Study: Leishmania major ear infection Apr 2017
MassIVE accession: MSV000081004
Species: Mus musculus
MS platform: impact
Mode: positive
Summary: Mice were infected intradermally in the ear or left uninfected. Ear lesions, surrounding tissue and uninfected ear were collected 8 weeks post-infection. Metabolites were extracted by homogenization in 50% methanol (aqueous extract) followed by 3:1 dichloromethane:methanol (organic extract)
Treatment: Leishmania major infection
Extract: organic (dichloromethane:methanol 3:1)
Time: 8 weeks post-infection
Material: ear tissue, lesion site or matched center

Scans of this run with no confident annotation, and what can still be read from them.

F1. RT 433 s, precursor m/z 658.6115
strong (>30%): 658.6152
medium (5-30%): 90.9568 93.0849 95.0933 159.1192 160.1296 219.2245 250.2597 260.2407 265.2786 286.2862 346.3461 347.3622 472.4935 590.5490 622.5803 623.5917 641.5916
Tentative composition C41H81NNaO3+. Another ion of the same compound would help confirm this.

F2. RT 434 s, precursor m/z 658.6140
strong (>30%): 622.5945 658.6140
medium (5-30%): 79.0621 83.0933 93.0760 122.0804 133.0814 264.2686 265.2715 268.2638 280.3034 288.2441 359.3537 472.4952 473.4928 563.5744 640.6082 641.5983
Neutral losses: H2O to 640.6082, 2 H2O to 622.5945. Formula: undetermined. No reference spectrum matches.

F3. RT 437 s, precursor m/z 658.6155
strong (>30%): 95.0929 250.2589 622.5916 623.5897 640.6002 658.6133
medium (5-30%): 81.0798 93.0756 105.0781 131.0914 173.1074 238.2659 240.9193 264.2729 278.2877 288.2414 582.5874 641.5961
Tentative composition C41H81NNaO3+. Another ion of the same compound would help confirm this.

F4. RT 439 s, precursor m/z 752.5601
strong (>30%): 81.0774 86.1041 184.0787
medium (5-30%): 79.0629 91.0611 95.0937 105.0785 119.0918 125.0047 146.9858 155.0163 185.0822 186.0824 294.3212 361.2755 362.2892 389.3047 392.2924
Tentative composition C43H79NO7P+. Much of the strong signal is not assigned to this ion.

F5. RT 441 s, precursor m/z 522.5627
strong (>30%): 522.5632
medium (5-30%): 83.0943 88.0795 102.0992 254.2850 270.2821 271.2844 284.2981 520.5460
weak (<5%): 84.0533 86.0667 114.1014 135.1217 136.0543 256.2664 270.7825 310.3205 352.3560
Candidate ion formulas, none certain: C35H72NO+, score 0.47. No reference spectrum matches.

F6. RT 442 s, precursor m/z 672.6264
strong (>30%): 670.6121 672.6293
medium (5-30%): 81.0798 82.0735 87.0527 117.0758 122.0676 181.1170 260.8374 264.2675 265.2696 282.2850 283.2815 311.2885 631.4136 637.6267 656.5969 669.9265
Composition C42H83NNaO3+; not identified further. Another ion of the same compound would help confirm this.

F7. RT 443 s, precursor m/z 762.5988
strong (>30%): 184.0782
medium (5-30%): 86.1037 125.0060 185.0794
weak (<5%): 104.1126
Formula: undetermined. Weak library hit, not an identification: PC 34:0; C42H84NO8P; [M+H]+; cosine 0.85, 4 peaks.

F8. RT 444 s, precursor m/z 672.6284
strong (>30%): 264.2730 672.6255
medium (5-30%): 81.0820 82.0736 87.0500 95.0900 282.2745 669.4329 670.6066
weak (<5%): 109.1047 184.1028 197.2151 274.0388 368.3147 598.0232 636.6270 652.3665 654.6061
Composition C42H83NNaO3+; not identified further. Another ion of the same compound would help confirm this.

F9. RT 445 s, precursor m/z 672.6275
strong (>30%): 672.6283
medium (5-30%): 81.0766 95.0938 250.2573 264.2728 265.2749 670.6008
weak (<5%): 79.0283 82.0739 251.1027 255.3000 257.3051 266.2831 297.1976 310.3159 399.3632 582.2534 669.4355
Composition C42H83NNaO3+; not identified further. Another ion of the same compound would help confirm this.

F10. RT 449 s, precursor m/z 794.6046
strong (>30%): 184.0775 [C12H10NO+]
medium (5-30%): 81.0765 83.0935 86.1040 95.0942 125.0050 146.9870 185.0785
weak (<5%): 85.1085 105.0779 120.9724 124.9396 184.0446 264.2704 590.5588 655.5723 735.5199 794.5981
Probably PC O-38:5, C46H84NO7P, as [M+H]+. Estimated probability 0.82.

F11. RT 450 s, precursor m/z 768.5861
strong (>30%): 184.0777 [C12H10NO+]
medium (5-30%): 81.0779 83.0930 86.1032 95.0920 120.9713 125.0059 146.9877 185.0788 709.5096 768.5782
weak (<5%): 79.0616 85.1088 97.1082 104.1140 563.5397 707.4983 710.5200 [C40H73NO7P+ (loss of C4H10)]
Probably PC O-36:4, C44H82NO7P, as [M+H]+. Estimated probability 0.74.

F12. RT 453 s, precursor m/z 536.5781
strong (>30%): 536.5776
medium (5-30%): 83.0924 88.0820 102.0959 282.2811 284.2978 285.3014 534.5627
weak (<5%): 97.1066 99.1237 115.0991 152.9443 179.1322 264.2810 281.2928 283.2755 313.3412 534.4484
Tentative composition C36H74NO+.

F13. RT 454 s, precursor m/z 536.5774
strong (>30%): 284.2973 [C18H38NO+] 536.5770 [C36H74NO+ precursor]
medium (5-30%): 85.1083 88.0831 282.2831 [C18H36NO+] 285.3020 534.5606
weak (<5%): 81.0766 85.0699 86.0653 97.0708 97.1078 102.0996 256.2719 271.3235 284.3498 312.3266 [C20H42NO+] 325.3701
Likely formula C36H73NO ([M+H]+, ion C36H74NO+). Estimated probability 0.75.
Possible structures for C36H73NO [M+H]+ (probability): N-octadecyloctadecanamide, CCCCCCCCCCCCCCCCCCNC(=O)CCCCCCCCCCCCCCCCC 44%; 16-methyl-N-(16-methylheptadecyl)heptadecanamide, CC(C)CCCCCCCCCCCCCCCNC(=O)CCCCCCCCCCCCCCC(C)C 4%; other 52%

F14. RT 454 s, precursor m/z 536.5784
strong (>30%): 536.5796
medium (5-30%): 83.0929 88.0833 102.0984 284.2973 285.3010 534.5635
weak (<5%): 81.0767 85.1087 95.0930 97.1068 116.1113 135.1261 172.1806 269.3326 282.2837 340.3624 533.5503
Likely formula C36H73NO ([M+H]+, ion C36H74NO+).

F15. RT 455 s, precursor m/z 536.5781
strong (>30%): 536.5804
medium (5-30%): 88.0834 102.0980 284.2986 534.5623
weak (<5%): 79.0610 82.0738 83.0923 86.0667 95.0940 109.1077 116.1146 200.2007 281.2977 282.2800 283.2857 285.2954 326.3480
Tentative composition C36H74NO+. A better scan would help confirm this.

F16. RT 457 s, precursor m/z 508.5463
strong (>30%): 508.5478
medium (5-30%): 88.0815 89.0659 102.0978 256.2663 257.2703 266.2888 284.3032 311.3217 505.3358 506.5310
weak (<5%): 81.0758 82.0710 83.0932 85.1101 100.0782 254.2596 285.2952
Tentative composition C34H70NO+. A better scan would help confirm this.

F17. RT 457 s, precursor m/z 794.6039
strong (>30%): 86.1033 184.0777 [C12H10NO+]
medium (5-30%): 81.0781 83.0939 95.0917 120.9719 125.0044 146.9853 [C4H4O4P+] 185.0795 735.5361 [C43H76O7P+ (loss of C3H9N)]
weak (<5%): 85.1067 91.0591 93.0764 105.0763 124.9418 164.0136 651.5455 655.5588
Probably PC O-38:5, C46H84NO7P, as [M+H]+. Estimated probability 0.76.

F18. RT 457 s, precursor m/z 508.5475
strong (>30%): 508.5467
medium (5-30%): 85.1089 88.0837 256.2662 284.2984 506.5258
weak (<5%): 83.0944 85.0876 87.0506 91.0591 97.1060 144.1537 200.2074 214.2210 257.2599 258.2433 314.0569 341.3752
Tentative composition C34H70NO+. A better scan would help confirm this.

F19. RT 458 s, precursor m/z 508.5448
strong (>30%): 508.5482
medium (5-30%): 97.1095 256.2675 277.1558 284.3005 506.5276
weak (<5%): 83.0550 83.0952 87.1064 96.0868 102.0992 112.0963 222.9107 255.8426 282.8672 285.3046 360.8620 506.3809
Tentative composition C34H70NO+.

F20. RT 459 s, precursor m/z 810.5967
strong (>30%): 86.1035 184.0775 [C12H10NO+]
medium (5-30%): 81.0770 87.0513 125.0048 146.9877 185.0823
weak (<5%): 93.0767 95.0918 97.1061 104.1141 627.5345 751.5332 [C43H76O8P+ (loss of C3H9N)] 810.5966 [C46H85NO8P+ precursor]
Likely formula C46H84NO8P ([M+H]+, ion C46H85NO8P+). Estimated probability 0.97.

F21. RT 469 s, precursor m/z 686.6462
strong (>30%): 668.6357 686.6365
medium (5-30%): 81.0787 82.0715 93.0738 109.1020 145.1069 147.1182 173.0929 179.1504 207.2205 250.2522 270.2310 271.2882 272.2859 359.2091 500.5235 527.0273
Neutral losses: H2O to 668.6357. Candidate ion formulas, none certain: C45H84NO3+, score 0.88. The first would be C45H83NO3 as [M+H]+. Assuming C45H84NO3+: fragments: 668.6357 C45H82NO2+, 500.5235 C35H66N+, 250.2522 C17H32N+, 147.1182 C11H15+, 109.1020 C8H13+. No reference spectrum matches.

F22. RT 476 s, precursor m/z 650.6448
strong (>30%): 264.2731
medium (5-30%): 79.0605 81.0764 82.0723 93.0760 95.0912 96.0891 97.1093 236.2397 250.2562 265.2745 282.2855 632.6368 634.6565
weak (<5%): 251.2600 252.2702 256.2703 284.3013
Composition C42H84NO3+; not identified further. A better scan would help confirm this. Much of the strong signal is not assigned to this ion.

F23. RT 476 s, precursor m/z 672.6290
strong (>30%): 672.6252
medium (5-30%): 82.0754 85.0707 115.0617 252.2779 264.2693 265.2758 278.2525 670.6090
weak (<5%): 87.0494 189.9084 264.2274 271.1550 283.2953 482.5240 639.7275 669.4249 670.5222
Tentative composition C42H83NNaO3+. Another ion of the same compound would help confirm this.

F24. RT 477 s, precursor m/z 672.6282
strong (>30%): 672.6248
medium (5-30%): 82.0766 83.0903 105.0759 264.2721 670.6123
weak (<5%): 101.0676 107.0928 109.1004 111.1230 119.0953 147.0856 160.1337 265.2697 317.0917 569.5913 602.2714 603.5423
Candidate ion formulas, none certain: C44H82NO3+, score 0.25. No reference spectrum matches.

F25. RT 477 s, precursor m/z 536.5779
strong (>30%): 284.2976 [C18H38NO+] 536.5782 [C36H74NO+ precursor]
medium (5-30%): 102.0982 285.3029
weak (<5%): 83.0922 85.1099 88.0837 89.0878 95.0939 97.1121 109.1074 116.1137 200.2080 256.2653 [C16H34NO+] 282.2805 340.3598 369.3705 534.5607
Likely formula C36H73NO ([M+H]+, ion C36H74NO+). Estimated probability 0.83.
Possible structures for C36H73NO [M+H]+ (probability): N-octadecyloctadecanamide, CCCCCCCCCCCCCCCCCCNC(=O)CCCCCCCCCCCCCCCCC 44%; 16-methyl-N-(16-methylheptadecyl)heptadecanamide, CC(C)CCCCCCCCCCCCCCCNC(=O)CCCCCCCCCCCCCCC(C)C 4%; other 52%
